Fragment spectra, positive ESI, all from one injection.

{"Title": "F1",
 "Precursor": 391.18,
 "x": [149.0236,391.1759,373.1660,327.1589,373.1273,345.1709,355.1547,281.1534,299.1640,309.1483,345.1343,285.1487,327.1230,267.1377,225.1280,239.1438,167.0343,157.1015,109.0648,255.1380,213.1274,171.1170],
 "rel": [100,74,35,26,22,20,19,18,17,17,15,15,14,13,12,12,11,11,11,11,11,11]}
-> Fragments with one fitting formula: 171.1170 C13H15+, 109.0648 C7H9O+. RT 5.5 min.

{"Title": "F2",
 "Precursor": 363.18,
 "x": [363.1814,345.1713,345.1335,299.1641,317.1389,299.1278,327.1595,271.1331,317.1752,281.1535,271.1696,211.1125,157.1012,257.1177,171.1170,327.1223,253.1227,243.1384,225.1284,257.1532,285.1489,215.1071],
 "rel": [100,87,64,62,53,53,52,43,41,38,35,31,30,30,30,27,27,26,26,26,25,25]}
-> Fragments with one fitting formula: 171.1170 C13H15+. RT 5.7 min.

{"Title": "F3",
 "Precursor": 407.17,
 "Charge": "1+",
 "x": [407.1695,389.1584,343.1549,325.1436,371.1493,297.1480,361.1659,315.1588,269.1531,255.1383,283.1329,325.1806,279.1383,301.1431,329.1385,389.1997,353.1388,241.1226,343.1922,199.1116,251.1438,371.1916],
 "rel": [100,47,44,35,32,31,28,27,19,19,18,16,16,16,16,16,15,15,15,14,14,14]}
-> No annotation. RT 5.5 min.

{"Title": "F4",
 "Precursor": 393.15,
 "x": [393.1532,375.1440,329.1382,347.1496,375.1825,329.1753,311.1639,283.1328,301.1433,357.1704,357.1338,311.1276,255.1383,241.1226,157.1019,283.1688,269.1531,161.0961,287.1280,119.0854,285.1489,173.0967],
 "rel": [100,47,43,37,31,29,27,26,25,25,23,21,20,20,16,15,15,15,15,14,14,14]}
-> Reads as calcium adduct ion (CaC15H31NO6S+). Estimated probability 0.52. RT 5.6 min.

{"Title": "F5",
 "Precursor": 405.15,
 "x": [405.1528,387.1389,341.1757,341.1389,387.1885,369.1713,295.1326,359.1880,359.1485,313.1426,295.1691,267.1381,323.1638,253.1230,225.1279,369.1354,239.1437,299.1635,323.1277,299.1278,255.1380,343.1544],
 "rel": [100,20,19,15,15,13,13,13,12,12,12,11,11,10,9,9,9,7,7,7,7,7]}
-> Likely metal adduct ion. Estimated probability 0.74. RT 5.6 min.

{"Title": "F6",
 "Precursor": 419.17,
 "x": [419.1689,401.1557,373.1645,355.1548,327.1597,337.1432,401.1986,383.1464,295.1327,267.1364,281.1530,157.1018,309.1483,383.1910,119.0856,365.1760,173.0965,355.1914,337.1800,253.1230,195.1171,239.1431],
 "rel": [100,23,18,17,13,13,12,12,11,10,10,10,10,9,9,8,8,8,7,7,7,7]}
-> Fragments with one fitting formula: 119.0856 C9H11+. RT 5.7 min.

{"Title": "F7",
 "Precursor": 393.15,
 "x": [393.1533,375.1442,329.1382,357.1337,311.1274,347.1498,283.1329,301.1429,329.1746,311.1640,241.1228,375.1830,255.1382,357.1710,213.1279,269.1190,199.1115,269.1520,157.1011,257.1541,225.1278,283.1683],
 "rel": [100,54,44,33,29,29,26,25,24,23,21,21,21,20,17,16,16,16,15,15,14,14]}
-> Reads as calcium adduct ion (CaC15H31NO6S+). Estimated probability 0.52. RT 5.4 min.

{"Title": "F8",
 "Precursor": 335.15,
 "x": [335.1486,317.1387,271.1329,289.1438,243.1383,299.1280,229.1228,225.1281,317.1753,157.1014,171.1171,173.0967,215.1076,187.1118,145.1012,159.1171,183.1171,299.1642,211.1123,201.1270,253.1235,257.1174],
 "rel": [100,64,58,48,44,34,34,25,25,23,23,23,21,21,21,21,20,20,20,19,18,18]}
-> Fragments with one fitting formula: 171.1171 C13H15+, 159.1171 C12H15+, 145.1012 C11H13+. RT 5.5 min.

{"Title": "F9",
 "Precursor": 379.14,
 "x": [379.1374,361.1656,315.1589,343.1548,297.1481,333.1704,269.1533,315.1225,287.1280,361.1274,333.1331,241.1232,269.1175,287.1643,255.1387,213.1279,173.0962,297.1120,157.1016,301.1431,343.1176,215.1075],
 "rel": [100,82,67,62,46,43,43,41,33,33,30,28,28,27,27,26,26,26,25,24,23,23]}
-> No annotation. RT 5.4 min.

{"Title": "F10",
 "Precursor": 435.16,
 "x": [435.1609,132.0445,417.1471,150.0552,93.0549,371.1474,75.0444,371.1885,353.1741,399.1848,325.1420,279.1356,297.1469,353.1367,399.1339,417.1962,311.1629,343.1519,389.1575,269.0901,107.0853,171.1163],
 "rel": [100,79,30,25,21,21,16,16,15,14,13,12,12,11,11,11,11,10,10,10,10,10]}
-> Fragments with one fitting formula: 107.0853 C8H11+, 93.0549 C3H9O3+, 75.0444 C3H7O2+. RT 5.5 min.

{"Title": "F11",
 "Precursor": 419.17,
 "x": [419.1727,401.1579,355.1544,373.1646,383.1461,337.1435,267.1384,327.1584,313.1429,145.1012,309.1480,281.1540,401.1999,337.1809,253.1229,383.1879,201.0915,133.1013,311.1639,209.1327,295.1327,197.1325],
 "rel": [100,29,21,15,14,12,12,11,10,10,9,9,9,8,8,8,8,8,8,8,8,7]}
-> Fragments with one fitting formula: 145.1012 C11H13+, 133.1013 C10H13+. RT 5.5 min.

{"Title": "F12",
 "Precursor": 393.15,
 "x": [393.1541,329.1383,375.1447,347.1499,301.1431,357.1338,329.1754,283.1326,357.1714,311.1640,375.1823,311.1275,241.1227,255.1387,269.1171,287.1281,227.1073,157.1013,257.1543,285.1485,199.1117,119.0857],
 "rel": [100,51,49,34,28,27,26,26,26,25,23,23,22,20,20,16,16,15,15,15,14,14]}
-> Reads as calcium adduct ion (CaC15H31NO6S+). Estimated probability 0.52. RT 5.5 min.

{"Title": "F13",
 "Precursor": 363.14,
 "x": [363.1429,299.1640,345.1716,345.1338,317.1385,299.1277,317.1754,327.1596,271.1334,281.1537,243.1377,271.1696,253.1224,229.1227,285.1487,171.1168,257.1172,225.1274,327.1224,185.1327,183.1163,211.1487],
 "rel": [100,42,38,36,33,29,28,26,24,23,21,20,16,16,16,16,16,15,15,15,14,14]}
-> Fragments with one fitting formula: 171.1168 C13H15+. RT 5.5 min.

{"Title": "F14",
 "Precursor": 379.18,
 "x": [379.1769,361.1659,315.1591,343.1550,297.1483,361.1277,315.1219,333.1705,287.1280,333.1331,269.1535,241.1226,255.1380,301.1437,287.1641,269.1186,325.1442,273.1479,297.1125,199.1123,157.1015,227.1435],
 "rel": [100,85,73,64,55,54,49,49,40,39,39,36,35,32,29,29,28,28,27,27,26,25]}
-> Reads as calcium adduct ion (CaC16H34NO4Cl+). Estimated probability 0.55. RT 5.4 min.

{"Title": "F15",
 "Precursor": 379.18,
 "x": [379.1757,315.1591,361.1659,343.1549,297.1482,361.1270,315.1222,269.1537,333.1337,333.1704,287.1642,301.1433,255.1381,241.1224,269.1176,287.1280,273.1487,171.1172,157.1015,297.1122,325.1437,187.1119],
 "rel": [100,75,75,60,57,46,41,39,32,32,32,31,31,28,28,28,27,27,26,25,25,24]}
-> Reads as calcium adduct ion (CaC16H34NO4Cl+). Estimated probability 0.55. RT 5.5 min.

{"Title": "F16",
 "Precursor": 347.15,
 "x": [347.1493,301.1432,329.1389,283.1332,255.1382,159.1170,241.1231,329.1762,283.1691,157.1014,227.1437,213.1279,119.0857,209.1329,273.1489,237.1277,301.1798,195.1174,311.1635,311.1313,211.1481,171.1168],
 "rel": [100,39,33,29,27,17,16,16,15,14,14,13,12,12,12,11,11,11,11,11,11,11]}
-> Fragments with one fitting formula: 171.1168 C13H15+, 159.1170 C12H15+, 119.0857 C9H11+. RT 5.4 min.

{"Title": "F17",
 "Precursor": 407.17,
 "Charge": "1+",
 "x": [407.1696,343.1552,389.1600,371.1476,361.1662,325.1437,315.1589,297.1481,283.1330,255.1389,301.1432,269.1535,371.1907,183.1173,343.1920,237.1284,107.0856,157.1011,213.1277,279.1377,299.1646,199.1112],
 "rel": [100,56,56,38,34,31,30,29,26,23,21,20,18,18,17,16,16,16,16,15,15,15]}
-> Fragments with one fitting formula: 107.0856 C8H11+. RT 5.4 min.

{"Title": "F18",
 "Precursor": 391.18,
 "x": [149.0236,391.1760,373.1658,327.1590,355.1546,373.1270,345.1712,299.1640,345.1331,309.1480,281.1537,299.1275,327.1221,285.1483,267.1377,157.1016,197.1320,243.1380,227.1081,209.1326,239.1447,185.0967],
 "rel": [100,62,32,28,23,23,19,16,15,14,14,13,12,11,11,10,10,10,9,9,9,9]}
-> No confident match or formula. RT 5.6 min.

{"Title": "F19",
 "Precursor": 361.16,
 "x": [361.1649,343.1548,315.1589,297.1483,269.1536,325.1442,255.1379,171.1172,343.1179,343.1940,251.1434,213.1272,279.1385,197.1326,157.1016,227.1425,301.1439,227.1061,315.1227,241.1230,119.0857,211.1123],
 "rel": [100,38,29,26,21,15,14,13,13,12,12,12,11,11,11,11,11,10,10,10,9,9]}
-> Fragments with one fitting formula: 171.1172 C13H15+, 119.0857 C9H11+. RT 5.6 min.

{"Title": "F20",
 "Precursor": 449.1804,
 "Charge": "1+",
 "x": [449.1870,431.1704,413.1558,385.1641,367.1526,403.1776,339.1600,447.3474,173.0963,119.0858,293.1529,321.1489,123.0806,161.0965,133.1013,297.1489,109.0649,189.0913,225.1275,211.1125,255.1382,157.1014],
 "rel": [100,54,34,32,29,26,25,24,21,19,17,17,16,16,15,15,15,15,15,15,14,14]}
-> Fragments with one fitting formula: 133.1013 C10H13+, 123.0806 C8H11O+, 119.0858 C9H11+, 109.0649 C7H9O+. RT 5.4 min.

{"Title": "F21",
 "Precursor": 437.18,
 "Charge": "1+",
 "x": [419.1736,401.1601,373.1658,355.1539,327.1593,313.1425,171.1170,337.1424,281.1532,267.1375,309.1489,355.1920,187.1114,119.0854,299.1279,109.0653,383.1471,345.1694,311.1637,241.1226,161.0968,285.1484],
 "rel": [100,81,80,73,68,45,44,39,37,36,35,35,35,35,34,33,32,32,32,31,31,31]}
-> Fragments with one fitting formula: 171.1170 C13H15+, 119.0854 C9H11+, 109.0653 C7H9O+. RT 5.4 min.

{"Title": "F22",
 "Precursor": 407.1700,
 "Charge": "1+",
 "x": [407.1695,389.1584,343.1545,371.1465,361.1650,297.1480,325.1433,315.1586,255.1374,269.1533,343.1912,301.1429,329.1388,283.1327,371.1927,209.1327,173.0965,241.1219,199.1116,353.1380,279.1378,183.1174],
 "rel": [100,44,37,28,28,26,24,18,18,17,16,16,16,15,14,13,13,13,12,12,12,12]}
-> No annotation. RT 5.6 min.

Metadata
Source given for the study: environmental samples
Acquired on: Q Exactive
This injection: material: seawater dissolved organic matter; latitude and longitude as deposited: 34.85 N, 121.48 W; method: C18 reverse phase, positive ESI, Q Exactive; extract: PPL solid-phase extraction, methanol elution
Data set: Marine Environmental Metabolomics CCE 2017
